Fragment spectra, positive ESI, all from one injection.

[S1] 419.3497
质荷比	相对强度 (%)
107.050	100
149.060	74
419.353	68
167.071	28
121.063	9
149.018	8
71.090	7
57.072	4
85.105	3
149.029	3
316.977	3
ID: C27H47O3+; most likely C27H46O3 as [M+H]+. No structure assigned. Estimated probability 0.97. tR 8.2 min.
Fragment ions: m/z 107.050 C7H7O+ | m/z 149.060 C9H9O2+ | m/z 167.071 C9H11O3+ | m/z 419.353 C27H47O3+ precursor
Candidates for C27H46O3 [M+H]+, with the chance of each: octadecyl 3-(4-hydroxyphenyl)propanoate, CCCCCCCCCCCCCCCCCCOC(=O)CCc1ccc(O)cc1 29% | none of these 71%

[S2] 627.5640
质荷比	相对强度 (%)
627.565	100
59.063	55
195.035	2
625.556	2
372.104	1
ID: Ion formula C37H75N2O5+; adduct and structure open. Another ion of the same compound would help confirm this. tR 8.0 min.

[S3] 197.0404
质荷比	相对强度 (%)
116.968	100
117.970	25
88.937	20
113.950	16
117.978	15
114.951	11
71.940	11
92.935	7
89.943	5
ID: Likely inorganic or metal-containing ion. Estimated probability 0.80. tR 8.7 min.

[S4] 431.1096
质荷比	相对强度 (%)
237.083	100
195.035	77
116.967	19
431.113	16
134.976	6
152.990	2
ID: No confident formula. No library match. tR 9.8 min.

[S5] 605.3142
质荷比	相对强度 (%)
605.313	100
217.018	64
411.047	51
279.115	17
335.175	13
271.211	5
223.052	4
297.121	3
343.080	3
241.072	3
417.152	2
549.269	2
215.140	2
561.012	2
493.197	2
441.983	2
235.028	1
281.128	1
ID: Tentatively Bis (2,4-di-tert-butylphenyl) pentaerythritol diphosphite, CC(C)(C)c1ccc(OP2OCC3(CO2)COP(Oc2ccc(C(C)(C)C)cc2C(C)(C)C)OC3)c(C(C)(C)C)c1 or a related isomer (C33H50O6P2, [M+H]+). Estimated probability 0.69. tR 7.4 min.
Fragment ions: m/z 217.018 C8H11O3P2+ | m/z 223.052 C11H12O3P+ | m/z 279.115 C15H20O3P+ | m/z 605.313 C33H51O6P2+ precursor
Candidates for C33H50O6P2 [M+H]+, with the chance of each: Bis (2,4-di-tert-butylphenyl) pentaerythritol diphosphite, CC(C)(C)c1ccc(OP2OCC3(CO2)COP(Oc2ccc(C(C)(C)C)cc2C(C)(C)C)OC3)c(C(C)(C)C)c1 46% | CC(C)Cc1ccc(OP2OCC3(COP(Oc4ccc(C(C)(C)C)cc4CC(C)C)OC3)CO2)c(C(C)(C)C)c1 8% | none of these 46%

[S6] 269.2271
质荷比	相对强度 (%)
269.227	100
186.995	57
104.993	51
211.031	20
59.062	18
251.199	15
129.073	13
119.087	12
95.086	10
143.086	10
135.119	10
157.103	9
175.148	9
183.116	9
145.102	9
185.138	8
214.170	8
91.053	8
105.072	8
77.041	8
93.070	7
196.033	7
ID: By mass alone: 145.102 C11H13+, 143.086 C11H11+, 95.086 C7H11+, 93.070 C7H9+. No confident formula. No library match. tR 9.2 min.

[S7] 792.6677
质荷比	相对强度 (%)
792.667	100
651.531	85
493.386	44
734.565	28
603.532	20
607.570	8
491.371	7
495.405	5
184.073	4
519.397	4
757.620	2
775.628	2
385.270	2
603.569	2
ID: Best ion formula, uncertain: C48H90NO7+. tR 8.6 min.

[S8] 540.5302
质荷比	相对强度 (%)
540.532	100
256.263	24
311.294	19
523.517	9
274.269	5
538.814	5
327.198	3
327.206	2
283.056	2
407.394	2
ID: Best ion formula, uncertain: C34H70NO3+. Estimated probability 0.50. tR 8.2 min.
Fragment ions: m/z 256.263 C16H34NO+ | m/z 311.294 C20H39O2+ | m/z 540.532 C34H70NO3+ precursor

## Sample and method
Source: Mus musculus
Material: Retina
Genotype: db/m control
Method: positive ion mode
Health: control
Study: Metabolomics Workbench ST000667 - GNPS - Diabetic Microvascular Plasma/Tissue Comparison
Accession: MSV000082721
